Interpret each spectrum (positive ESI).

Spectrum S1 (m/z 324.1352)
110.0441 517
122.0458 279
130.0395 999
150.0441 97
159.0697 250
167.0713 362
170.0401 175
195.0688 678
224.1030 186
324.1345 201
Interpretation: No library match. No formula scored well. By mass alone: 130.0395 C7H4N3+. Eluted at 1.1 min.

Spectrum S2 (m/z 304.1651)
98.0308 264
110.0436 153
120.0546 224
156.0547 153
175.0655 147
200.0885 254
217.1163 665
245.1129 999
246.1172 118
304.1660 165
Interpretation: Likely magnesium adduct ion: MgC14H29O3Cl+. (p = 0.91). Eluted at 1.0 min.

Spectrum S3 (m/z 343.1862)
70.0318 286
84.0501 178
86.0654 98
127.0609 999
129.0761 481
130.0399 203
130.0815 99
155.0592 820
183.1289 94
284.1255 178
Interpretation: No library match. No formula scored well. By mass alone: 130.0399 C7H4N3+. Eluted at 1.0 min.

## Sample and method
Organism listed for the study: Skin microbe isolates
Acquired on: impact HD
Preparation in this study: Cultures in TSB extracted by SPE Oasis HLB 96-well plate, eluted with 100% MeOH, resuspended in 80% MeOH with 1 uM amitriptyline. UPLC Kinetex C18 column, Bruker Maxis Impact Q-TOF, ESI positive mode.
Extract: SPE HLB, 100% MeOH elution
Setting: human skin isolate
Material: culture extract of skin isolate
Medium: TSB
Title: Human Skin Microbiome Isolates
Accession: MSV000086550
